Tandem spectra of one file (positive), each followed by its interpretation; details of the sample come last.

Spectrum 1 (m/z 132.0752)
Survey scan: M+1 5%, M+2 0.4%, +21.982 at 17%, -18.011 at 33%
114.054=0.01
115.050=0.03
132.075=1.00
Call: Ion formula C4H10N3O2+; adduct and structure open. A better scan would help confirm this. Elutes at 1.3 min. Energy setting: 8.1.

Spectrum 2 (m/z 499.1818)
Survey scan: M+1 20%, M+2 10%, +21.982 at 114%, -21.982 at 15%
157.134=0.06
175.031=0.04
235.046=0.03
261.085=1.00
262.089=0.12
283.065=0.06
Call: Ion formula probably C16H36N4NaO8S2+. (p = 0.89). Elutes at 1.3 min. Energy setting: 37.
Annotated peaks: 283.065 C5H16N4NaO6S+

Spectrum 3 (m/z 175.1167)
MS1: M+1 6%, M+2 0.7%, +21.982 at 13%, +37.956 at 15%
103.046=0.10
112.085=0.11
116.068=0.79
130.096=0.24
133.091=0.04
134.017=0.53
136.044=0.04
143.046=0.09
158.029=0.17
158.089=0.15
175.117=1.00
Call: [M+H]+ of C6H14N4O2; best candidate, uncertain: Arginine, NC(N)=NCCCC(N)C(=O)O. (p = 0.56). Elutes at 1.3 min. Energy setting: 12.
Annotated peaks: 175.117 C6H15N4O2+ (precursor); 130.096 C5H12N3O+ (loss of CH3NO); 112.085 C5H10N3+ (loss of CH5NO2)
Possible structures for C6H14N4O2 [M+H]+ (probability): Arginine, NC(N)=NCCCC(N)C(=O)O, p=0.56; 3-amino-5-(diaminomethylideneamino)pentanoic acid, N=C(N)NCCC(N)CC(=O)O, p=0.03; not listed, p=0.41

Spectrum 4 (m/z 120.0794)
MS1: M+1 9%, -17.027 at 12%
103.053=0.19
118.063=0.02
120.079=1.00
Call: Ion formula probably C8H10N+. Possibly formed in the source. (p = 0.75). Elutes at 1.4 min. Energy setting: 7.
Annotated peaks: 120.079 C8H10N+ (precursor); 103.053 C8H7+ (loss of NH3)

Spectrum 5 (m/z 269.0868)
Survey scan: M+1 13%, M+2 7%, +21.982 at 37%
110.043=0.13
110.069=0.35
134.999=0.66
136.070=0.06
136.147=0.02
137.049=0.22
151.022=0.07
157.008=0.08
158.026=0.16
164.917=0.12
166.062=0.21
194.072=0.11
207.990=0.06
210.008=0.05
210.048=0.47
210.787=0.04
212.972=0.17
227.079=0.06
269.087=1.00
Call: Ion formula probably C13H14N2NaO3+. A better scan would help confirm this. Much of the strong signal is not assigned to this ion. Elutes at 1.4 min. Energy setting: 19.

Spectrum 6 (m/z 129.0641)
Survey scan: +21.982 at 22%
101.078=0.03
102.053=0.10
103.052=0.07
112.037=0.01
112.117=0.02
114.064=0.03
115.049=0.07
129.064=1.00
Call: Precursor loses NH3 to 112.037, HCN to 102.053. Low-mass fragments fit 112.037 C5H6NO2+. Elutes at 1.4 min. Energy setting: 8.

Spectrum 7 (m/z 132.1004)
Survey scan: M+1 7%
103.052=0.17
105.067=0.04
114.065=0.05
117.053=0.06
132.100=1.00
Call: Ion formula C6H14NO2+; adduct and structure open. A better scan would help confirm this. Elutes at 1.5 min. Energy setting: 8.1.

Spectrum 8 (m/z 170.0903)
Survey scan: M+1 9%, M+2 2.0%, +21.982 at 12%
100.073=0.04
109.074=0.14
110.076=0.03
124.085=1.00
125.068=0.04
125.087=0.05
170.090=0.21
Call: Tentatively 1-Methyl-L-histidine, Cn1cnc(CC(N)C(=O)O)c1 or a related isomer (C7H11N3O2, [M+H]+). (p = 0.66). Elutes at 1.6 min. Energy setting: 11.
Annotated peaks: 170.090 C7H12N3O2+ (precursor); 124.085 C6H10N3+ (loss of CH2O2); 109.074 C6H9N2+ (loss of CH3NO2)
Possible structures for C7H11N3O2 [M+H]+ (probability): 1-Methyl-L-histidine, Cn1cnc(CC(N)C(=O)O)c1, p=0.37; 2-amino-3-(2-methyl-1H-imidazol-5-yl)propanoic acid, Cc1ncc(CC(N)C(=O)O)[nH]1, p=0.03; not listed, p=0.60

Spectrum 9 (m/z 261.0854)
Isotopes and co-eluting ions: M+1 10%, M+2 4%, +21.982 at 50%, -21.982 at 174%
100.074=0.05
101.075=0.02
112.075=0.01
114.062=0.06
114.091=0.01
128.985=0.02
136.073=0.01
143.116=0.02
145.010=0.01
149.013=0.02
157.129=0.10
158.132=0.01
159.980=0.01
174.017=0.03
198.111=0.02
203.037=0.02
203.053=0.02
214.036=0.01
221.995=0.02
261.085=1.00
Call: Ion formula probably C8H18N2NaO4S+. Elutes at 1.6 min. Energy setting: 18.

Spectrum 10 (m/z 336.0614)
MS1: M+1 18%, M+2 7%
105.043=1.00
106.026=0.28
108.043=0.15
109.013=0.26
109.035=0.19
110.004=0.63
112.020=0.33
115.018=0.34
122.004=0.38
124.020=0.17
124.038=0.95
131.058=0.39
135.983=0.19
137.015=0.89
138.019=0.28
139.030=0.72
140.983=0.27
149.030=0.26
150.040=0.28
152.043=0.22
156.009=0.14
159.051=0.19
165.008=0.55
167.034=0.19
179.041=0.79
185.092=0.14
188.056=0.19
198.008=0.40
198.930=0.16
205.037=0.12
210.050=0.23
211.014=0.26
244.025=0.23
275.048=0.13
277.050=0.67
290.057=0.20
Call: Ion formula probably C14H14N3O5S+. (p = 0.63). Elutes at 1.6 min. Energy setting: 24.
Annotated peaks: 290.057 C13H12N3O3S+ (loss of CH2O2); 244.025 C9H10NO5S+ (loss of C5H4N2); 211.014 C8H7N2O3S+ (loss of C6H7NO2); 210.050 C10H10O5+•; 188.056 C10H8N2O2+•; 185.092 C11H11N3+•; 156.009 C6H6NO2S+ (loss of C8H8N2O3); 152.043 C6H6N3O2+ (loss of C8H8O3S); 150.040 C7H6N2O2+•; 140.983 C2H5O5S+ (loss of C12H9N3); 139.030 C6H7N2S+ (loss of C8H7NO5); 137.015 C6H5N2S+ (loss of C8H9NO5); 131.058 C8H7N2+; 124.038 C6H6NO2+; 124.020 C6H6NS+; 122.004 C6H4NS+; 112.020 C5H6NS+; 110.004 C5H4NS+; 108.043 C6H6NO+; 105.043 C6H5N2+
Possible structures for C14H13N3O5S [M+H]+ (probability): sulfanitran, CC(=O)Nc1ccc(S(=O)(=O)Nc2ccc([N+](=O)[O-])cc2)cc1, p=0.10; not listed, p=0.90

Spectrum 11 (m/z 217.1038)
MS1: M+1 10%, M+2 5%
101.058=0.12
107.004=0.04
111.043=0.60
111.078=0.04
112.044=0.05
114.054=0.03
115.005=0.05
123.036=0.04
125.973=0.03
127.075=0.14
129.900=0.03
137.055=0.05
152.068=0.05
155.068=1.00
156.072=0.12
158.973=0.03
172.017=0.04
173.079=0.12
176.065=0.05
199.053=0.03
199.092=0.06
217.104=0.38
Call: Ion formula probably C9H14N4NaO+. A better scan would help confirm this. Elutes at 1.7 min. Energy setting: 14.9.

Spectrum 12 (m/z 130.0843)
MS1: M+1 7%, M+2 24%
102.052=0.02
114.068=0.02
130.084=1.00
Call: Ion formula C6H12NO2+; adduct and structure open. A better scan would help confirm this. Elutes at 1.8 min. Energy setting: 8.

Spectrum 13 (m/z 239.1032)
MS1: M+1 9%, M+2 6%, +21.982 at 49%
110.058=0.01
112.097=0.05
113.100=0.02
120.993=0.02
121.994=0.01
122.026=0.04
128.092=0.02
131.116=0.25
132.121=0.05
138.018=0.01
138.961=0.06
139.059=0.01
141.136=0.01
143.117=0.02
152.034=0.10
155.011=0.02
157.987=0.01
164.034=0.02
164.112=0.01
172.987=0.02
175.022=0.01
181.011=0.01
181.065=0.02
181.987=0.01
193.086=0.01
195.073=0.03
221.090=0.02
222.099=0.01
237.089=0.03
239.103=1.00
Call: [M+H]+ of C8H18N2O4S, probably 4-(2-Hydroxyethyl)-1-piperazineethanesulfonic acid, O=S(=O)(O)CCN1CCN(CCO)CC1. A better scan would help confirm this. (p = 0.79). Elutes at 1.8 min. Energy setting: 17.
Annotated peaks: 239.103 C8H19N2O4S+ (precursor); 155.011 C2H7N2O4S+ (loss of C6H12); 143.117 C7H15N2O+ (piece *CN1CCN(CCO)CC1); 131.116 C6H15N2O+ (piece *N1CCN(CCO)CC1); 122.026 C3H8NO2S+ (loss of C5H11NO2); 110.058 C6H8NO+ (loss of C2H11NO3S)
Possible structures for C8H18N2O4S [M+H]+ (probability): 4-(2-Hydroxyethyl)-1-piperazineethanesulfonic acid, O=S(=O)(O)CCN1CCN(CCO)CC1, p=0.79; not listed, p=0.21

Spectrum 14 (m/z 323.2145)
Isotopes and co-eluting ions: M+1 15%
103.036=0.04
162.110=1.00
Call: The ion at 162.110 would be the monomer if this is a proton-bound dimer. Ranked ion formulas (unconfirmed): C14H31N2O6+ (score 0.19, explains 40%). Elutes at 1.8 min. Energy setting: 23.

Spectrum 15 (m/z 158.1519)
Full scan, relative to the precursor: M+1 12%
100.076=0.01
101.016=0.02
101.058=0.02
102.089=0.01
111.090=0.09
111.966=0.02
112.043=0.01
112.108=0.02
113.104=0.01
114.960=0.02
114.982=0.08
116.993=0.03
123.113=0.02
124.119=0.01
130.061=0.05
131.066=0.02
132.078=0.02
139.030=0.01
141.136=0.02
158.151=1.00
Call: Ion formula C9H20NO+; adduct and structure open. A better scan would help confirm this. Elutes at 1.9 min. Energy setting: 10.

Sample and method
Sample origin: Homo sapiens
Mass spectrometer: Agilent 6550 QTOF
Material: follicular fluid
Method: RPLC positive mode
Sample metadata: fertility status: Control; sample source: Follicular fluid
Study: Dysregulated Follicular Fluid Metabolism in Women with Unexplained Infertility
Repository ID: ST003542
